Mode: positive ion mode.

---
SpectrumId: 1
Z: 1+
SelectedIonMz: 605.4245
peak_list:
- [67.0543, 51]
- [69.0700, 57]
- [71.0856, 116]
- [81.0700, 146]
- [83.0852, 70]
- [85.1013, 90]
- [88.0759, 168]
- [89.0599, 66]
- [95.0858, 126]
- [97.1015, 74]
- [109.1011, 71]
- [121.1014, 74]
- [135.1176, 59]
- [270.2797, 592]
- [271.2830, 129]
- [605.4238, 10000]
Composition C30H62NaO10+; not identified further. This ion alone may not settle the call. Retention 7.3 min. Energy setting: 30.

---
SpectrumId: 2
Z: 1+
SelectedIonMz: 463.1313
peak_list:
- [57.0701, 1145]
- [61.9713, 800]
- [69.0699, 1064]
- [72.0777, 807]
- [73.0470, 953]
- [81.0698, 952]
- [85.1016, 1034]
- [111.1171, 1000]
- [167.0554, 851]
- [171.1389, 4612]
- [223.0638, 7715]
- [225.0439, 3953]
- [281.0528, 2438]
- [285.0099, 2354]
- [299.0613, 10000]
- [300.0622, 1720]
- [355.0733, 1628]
Fragments with one fitting formula: 111.1171 C8H15+, 85.1016 C6H13+, 81.0698 C6H9+, 69.0699 C5H9+, 57.0701 C4H9+. Retention 7.3 min. Energy setting: 30.

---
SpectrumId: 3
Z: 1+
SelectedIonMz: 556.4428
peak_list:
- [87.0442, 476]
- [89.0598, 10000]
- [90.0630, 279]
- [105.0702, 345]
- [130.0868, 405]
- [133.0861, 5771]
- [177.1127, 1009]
Likely Octaethylene glycol monododecyl ether, CCCCCCCCCCCCOCCOCCOCCOCCOCCOCCOCCOCCO or a close isomer (C28H58O9, [M+NH4]+). Class: Organooxygen compounds. (p = 0.70). Retention 7.2 min. Energy setting: 30.
Peak formulas, by exact mass: 87.0442 C4H7O2+ | 89.0598 C4H9O2+ | 133.0861 C6H13O3+ | 177.1127 C8H17O4+
Ranked candidates for C28H58O9 [M+NH4]+: Octaethylene glycol monododecyl ether, CCCCCCCCCCCCOCCOCCOCCOCCOCCOCCOCCOCCO (70%) | none of these (30%)

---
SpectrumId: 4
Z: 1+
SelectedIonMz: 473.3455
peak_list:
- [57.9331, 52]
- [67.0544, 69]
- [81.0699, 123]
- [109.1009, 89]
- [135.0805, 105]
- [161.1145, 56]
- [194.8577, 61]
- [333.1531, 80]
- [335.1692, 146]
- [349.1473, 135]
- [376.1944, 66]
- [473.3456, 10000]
Tentative composition C24H50NaO7+. This ion alone may not settle the call. Retention 7.2 min. Energy setting: 30.

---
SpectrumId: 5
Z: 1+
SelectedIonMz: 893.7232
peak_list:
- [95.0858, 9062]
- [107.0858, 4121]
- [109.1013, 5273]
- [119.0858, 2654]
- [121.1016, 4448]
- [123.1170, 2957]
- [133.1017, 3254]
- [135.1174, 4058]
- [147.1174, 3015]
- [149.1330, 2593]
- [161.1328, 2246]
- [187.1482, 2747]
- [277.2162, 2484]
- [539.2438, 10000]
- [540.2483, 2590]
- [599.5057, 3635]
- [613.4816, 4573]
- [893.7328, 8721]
Fragments with one fitting formula: 161.1328 C12H17+, 149.1330 C11H17+, 147.1174 C11H15+, 135.1174 C10H15+, 133.1017 C10H13+, 123.1170 C9H15+, 121.1016 C9H13+, 119.0858 C9H11+, 109.1013 C8H13+, 107.0858 C8H11+, 95.0858 C7H11+. Retention 7.2 min. Energy setting: 30.

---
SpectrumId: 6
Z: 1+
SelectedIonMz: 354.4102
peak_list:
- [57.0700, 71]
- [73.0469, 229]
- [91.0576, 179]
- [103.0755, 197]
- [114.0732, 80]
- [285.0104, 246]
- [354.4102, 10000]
Likely siloxane background ion. (p = 0.95). Retention 7.3 min. Energy setting: 30.

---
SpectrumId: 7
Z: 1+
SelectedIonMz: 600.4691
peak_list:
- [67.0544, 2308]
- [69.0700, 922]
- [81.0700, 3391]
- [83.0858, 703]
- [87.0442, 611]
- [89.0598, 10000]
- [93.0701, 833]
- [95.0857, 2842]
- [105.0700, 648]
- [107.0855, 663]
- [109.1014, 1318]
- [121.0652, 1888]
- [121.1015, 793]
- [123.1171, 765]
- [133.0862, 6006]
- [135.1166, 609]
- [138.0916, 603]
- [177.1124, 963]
Tentatively Polidocanol, CCCCCCCCCCCCOCCOCCOCCOCCOCCOCCOCCOCCOCCO or a related isomer (C30H62O10, [M+NH4]+). (p = 0.54). Retention 7.2 min. Energy setting: 30.
Peak formulas, by exact mass: 67.0544 C5H7+ | 69.0700 C5H9+ | 81.0700 C6H9+ | 83.0858 C6H11+ | 87.0442 C4H7O2+ | 89.0598 C4H9O2+ | 93.0701 C7H9+ | 95.0857 C7H11+ | 105.0700 C8H9+ | 107.0855 C8H11+ | 109.1014 C8H13+ | 121.0652 C8H9O+ | 121.1015 C9H13+ | 123.1171 C9H15+ | 133.0862 C6H13O3+ | 135.1166 C10H15+ | 177.1124 C8H17O4+

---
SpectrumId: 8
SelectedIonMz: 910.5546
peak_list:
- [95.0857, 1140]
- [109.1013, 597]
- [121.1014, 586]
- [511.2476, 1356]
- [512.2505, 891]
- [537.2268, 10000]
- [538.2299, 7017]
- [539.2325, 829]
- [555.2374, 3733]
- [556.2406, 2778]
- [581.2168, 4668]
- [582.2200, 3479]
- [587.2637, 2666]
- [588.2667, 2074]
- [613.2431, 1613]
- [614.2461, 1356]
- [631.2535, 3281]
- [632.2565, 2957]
Fragments with one fitting formula: 121.1014 C9H13+, 109.1013 C8H13+, 95.0857 C7H11+. Retention 7.2 min. Energy setting: 30.

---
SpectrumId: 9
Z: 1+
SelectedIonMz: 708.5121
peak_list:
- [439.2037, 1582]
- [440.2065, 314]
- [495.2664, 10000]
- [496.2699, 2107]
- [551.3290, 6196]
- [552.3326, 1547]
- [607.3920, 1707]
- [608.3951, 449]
Tentative formulas, best first: C44H71NO4P+, score 0.27. Retention 7.3 min. Energy setting: 30.

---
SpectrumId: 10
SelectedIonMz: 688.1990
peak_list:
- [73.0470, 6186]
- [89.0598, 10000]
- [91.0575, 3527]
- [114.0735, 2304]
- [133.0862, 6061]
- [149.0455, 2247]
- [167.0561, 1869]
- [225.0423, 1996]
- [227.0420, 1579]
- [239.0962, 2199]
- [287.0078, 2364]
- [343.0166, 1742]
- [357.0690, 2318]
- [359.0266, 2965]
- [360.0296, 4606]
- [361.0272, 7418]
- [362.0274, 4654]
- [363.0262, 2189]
Fragments with one fitting formula: 133.0862 C6H13O3+, 89.0598 C4H9O2+. Possible markers: 133.0862 (polyethylene glycol unit), 89.0598 (polyethylene glycol unit). The spectrum may be mixed. Retention 7.1 min. Energy setting: 30.

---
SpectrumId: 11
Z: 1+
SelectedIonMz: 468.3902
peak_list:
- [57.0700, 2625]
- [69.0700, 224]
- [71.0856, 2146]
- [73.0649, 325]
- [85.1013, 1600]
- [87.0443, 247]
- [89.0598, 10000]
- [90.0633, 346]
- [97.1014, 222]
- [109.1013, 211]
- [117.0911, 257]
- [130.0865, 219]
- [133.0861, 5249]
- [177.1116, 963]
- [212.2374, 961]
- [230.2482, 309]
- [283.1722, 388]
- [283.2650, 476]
Tentatively Hexaethylene glycol monododecyl ether, CCCCCCCCCCCCOCCOCCOCCOCCOCCOCCO or a related isomer (C24H50O7, [M+NH4]+). Class: Organooxygen compounds. (p = 0.56). Retention 7.3 min. Energy setting: 30.
Peak formulas, by exact mass: 57.0700 C4H9+ | 71.0856 C5H11+ | 85.1013 C6H13+ | 212.2374 C14H30N+
Ranked candidates for C24H50O7 [M+NH4]+: Hexaethylene glycol monododecyl ether, CCCCCCCCCCCCOCCOCCOCCOCCOCCOCCO (56%) | none of these (44%)

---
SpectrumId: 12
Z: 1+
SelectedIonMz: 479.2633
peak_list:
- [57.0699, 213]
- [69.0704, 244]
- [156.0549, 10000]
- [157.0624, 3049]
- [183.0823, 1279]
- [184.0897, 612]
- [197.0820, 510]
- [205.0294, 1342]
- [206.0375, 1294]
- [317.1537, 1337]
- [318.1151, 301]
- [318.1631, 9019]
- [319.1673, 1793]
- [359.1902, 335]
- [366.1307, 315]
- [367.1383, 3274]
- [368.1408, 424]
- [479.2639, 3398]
Tentative composition C25H44NaO3S2+. (p = 0.65). Retention 7.1 min. Energy setting: 30.
Peak formulas, by exact mass: 157.0624 C9H10NaO+ | 183.0823 C8H16NaOS+ | 318.1631 C17H27NaO2S+• | 367.1383 C17H28NaO3S2+ | 479.2639 C25H44NaO3S2+ precursor

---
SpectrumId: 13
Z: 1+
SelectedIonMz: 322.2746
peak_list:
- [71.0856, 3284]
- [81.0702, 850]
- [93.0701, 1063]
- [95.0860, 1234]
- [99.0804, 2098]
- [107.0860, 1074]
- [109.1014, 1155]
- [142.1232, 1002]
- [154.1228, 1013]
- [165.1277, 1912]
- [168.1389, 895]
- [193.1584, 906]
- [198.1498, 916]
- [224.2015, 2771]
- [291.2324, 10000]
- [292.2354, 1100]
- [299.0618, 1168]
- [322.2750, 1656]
Ion C20H36NO2+, likely [M+H]+ of C20H35NO2; structure open. Class: Fatty Acyls. (p = 0.89). Retention 7.3 min. Energy setting: 30.
Peak formulas, by exact mass: 71.0856 C5H11+ | 81.0702 C6H9+ | 93.0701 C7H9+ | 95.0860 C7H11+ | 99.0804 C6H11O+ | 107.0860 C8H11+ | 109.1014 C8H13+ | 142.1232 C8H16NO+ | 154.1228 C9H16NO+ | 165.1277 C11H17O+ | 168.1389 C10H18NO+ | 193.1584 C13H21O+ | 198.1498 C11H20NO2+ | 224.2015 C14H26NO+ (C6H10O lost) | 291.2324 C19H31O2+ (CH5N lost) | 322.2750 C20H36NO2+ precursor
Ranked candidates for C20H35NO2 [M+H]+: CCCCCc1cc(C)c(CCCCCCCCC(=O)NC)o1 (in silico) (10%) | none of these (90%)

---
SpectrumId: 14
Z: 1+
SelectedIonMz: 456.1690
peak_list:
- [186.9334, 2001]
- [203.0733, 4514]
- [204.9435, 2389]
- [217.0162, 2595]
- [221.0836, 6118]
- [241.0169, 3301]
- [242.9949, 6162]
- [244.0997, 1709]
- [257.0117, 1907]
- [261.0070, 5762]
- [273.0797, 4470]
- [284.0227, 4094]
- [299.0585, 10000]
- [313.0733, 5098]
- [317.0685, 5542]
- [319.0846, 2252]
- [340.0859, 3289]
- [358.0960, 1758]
No confident match or formula. Retention 7.0 min. Energy setting: 30.

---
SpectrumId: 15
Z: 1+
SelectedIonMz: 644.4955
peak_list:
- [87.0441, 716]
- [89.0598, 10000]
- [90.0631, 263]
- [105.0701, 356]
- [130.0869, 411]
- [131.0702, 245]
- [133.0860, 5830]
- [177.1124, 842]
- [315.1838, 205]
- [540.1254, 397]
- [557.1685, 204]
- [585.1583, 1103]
Ion C32H70NO11+, likely [M+NH4]+ of C32H66O11; structure open. Class: Organooxygen compounds. (p = 0.86). Retention 7.1 min. Energy setting: 30.
Peak formulas, by exact mass: 87.0441 C4H7O2+ | 89.0598 C4H9O2+ | 133.0860 C6H13O3+ | 177.1124 C8H17O4+
Ranked candidates for C32H66O11 [M+NH4]+: CCCCCCCCCCCCOCCOCCOCCOCCOCCOCCOCCOCCOCCOCCO (37%) | CC(C)CC(C)CC(CC(C)C)OCCOCCOCCOCCOCCOCCOCCOCCOCCOCCO (6%) | CCCCCCCCCCC(C)OCCOCCOCCOCCOCCOCCOCCOCCOCCOCCO (in silico) (4%) | none of these (53%)

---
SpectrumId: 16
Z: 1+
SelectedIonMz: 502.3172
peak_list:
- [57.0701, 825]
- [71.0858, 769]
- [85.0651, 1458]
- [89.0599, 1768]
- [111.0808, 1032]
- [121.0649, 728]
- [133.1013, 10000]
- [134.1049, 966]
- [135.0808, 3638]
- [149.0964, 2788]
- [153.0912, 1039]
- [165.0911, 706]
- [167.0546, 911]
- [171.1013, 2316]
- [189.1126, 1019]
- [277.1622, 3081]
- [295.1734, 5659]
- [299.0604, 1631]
Likely CCCc1ccc(C2OC(C(O)CO)C3OC(c4ccc(CCC)cc4)OC(CCC)C3O2)cc1 or a close isomer (C29H40O6, [M+NH4]+). (p = 0.83). Retention 7.1 min. Energy setting: 30.
Peak formulas, by exact mass: 57.0701 C4H9+ | 71.0858 C5H11+ | 85.0651 C5H9O+ | 111.0808 C7H11O+ | 121.0649 C8H9O+ | 133.1013 C10H13+ | 135.0808 C9H11O+ | 149.0964 C10H13O+ | 153.0912 C9H13O2+ | 165.0911 C10H13O2+ | 167.0546 C5H11O6+ | 171.1013 C9H15O3+ | 189.1126 C9H17O4+
Ranked candidates for C29H40O6 [M+NH4]+: CCCc1ccc(C2OC(C(O)CO)C3OC(c4ccc(CCC)cc4)OC(CCC)C3O2)cc1 (39%) | none of these (61%)

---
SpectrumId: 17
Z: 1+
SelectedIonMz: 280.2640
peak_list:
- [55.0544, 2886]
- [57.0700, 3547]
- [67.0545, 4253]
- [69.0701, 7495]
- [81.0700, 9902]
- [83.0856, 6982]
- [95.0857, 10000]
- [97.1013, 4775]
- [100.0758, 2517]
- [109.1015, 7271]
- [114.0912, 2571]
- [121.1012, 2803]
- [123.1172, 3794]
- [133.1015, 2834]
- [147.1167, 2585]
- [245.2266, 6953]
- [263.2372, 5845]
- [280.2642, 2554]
A weak lead: FA 18:2 amide, C18H33NO, [M+H]+. (p = 0.66). Retention 7.2 min. Energy setting: 30.
Peak formulas, by exact mass: 55.0544 C4H7+ | 57.0700 C4H9+ | 67.0545 C5H7+ | 69.0701 C5H9+ | 81.0700 C6H9+ | 83.0856 C6H11+ | 95.0857 C7H11+ | 97.1013 C7H13+ | 100.0758 C5H10NO+ | 109.1015 C8H13+ | 114.0912 C6H12NO+ | 121.1012 C9H13+ | 123.1172 C9H15+ | 133.1015 C10H13+ | 147.1167 C11H15+ | 245.2266 C18H29+ (H2O + NH3 lost) | 263.2372 C18H31O+ (NH3 lost) | 280.2642 C18H34NO+ precursor

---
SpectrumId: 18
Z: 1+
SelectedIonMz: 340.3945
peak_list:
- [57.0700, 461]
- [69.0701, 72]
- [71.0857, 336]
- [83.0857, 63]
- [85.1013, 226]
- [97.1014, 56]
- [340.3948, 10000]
Composition C23H50N+; not identified further. Class: Organonitrogen compounds. A better scan would help confirm this. (p = 0.93). Retention 7.2 min. Energy setting: 30.
Peak formulas, by exact mass: 57.0700 C4H9+ | 69.0701 C5H9+ | 71.0857 C5H11+ | 83.0857 C6H11+ | 85.1013 C6H13+ | 97.1014 C7H13+ | 340.3948 C23H50N+ precursor

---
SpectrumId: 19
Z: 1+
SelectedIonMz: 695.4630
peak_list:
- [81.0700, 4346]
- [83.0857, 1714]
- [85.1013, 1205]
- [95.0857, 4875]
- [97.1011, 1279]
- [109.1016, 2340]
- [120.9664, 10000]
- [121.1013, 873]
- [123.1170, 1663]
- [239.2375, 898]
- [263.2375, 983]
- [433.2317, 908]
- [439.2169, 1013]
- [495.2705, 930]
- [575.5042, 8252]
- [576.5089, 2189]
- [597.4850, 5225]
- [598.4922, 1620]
Composition C37H69NaO8P+; not identified further. Retention 7.1 min. Energy setting: 30.

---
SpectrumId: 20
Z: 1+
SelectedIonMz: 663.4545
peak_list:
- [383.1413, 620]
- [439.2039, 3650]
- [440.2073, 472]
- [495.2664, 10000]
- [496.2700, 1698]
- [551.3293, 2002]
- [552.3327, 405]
[M+H]+ of C42H63O4P, probably Tris(2,4-di-tert-butylphenyl)phosphate, CC(C)(C)c1ccc(OP(=O)(Oc2ccc(C(C)(C)C)cc2C(C)(C)C)Oc2ccc(C(C)(C)C)cc2C(C)(C)C)c(C(C)(C)C)c1. Class: Organic phosphoric acids and derivatives. (p = 0.83). Retention 7.3 min. Energy setting: 30.
Peak formulas, by exact mass: 383.1413 C22H24O4P+ | 439.2039 C26H32O4P+ | 495.2664 C30H40O4P+ | 551.3293 C34H48O4P+
Ranked candidates for C42H63O4P [M+H]+: Tris(2,4-di-tert-butylphenyl)phosphate, CC(C)(C)c1ccc(OP(=O)(Oc2ccc(C(C)(C)C)cc2C(C)(C)C)Oc2ccc(C(C)(C)C)cc2C(C)(C)C)c(C(C)(C)C)c1 (83%) | none of these (17%)

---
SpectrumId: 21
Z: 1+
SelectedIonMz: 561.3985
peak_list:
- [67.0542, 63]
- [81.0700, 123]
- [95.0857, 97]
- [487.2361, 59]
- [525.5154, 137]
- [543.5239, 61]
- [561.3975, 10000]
Composition C28H58NaO9+; not identified further. Class: Organooxygen compounds. This ion alone may not settle the call. (p = 0.98). Retention 7.2 min. Energy setting: 30.
Peak formulas, by exact mass: 67.0542 C5H7+ | 81.0700 C6H9+ | 95.0857 C7H11+ | 561.3975 C28H58NaO9+ precursor

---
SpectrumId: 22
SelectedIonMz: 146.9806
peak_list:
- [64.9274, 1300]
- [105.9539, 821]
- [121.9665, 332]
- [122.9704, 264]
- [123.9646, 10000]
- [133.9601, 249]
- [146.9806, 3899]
Probably not a sample metabolite as such: magnesium adduct ion, MgC2H4N2O2Cl+. (p = 0.69). Retention 7.3 min. Energy setting: 30.

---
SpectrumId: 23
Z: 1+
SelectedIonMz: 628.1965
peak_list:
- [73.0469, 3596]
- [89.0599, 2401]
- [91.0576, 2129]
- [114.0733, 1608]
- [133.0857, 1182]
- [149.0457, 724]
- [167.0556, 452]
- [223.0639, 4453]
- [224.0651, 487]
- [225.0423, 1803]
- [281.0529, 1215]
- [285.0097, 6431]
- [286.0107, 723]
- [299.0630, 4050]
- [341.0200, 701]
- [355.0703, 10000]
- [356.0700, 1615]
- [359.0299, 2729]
Fragments with one fitting formula: 149.0457 C6H5N4O+, 133.0857 C6H13O3+, 89.0599 C4H9O2+. Possible markers: 89.0599 (polyethylene glycol unit). Retention 7.3 min. Energy setting: 30.

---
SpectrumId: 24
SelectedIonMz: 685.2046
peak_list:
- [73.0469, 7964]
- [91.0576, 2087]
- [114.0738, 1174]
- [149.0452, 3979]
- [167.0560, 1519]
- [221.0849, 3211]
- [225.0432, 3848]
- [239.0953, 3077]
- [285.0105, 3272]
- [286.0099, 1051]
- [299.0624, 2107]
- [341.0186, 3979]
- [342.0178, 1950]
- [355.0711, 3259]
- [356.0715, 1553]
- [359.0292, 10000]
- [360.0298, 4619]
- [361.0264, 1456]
Likely siloxane background ion. (p = 0.95) The spectrum may be mixed. Retention 7.3 min. Energy setting: 30.

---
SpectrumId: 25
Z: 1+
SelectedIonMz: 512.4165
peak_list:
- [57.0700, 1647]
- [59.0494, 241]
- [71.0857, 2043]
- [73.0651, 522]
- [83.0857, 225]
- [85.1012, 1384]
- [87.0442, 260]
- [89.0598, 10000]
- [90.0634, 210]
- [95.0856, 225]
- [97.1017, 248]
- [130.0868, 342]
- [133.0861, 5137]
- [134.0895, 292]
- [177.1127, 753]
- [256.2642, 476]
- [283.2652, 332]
Tentatively Dodecylheptaglycol, CCCCCCCCCCCCOCCOCCOCCOCCOCCOCCOCCO or a related isomer (C26H54O8, [M+NH4]+). Class: Organooxygen compounds. (p = 0.52). Retention 7.3 min. Energy setting: 30.
Peak formulas, by exact mass: 57.0700 C4H9+ | 71.0857 C5H11+ | 73.0651 C4H9O+ | 85.1012 C6H13+ | 89.0598 C4H9O2+ | 133.0861 C6H13O3+ | 177.1127 C8H17O4+ | 256.2642 C16H34NO+
Ranked candidates for C26H54O8 [M+NH4]+: Dodecylheptaglycol, CCCCCCCCCCCCOCCOCCOCCOCCOCCOCCOCCO (52%) | none of these (48%)

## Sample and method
Acquired on: Thermo Orbitrap Exploris 120
Treatment: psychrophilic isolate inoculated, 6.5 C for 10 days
Strain: isolate D73
Method: positive ion mode
Material: sterilized milk culture
Group: psychrophile
Sample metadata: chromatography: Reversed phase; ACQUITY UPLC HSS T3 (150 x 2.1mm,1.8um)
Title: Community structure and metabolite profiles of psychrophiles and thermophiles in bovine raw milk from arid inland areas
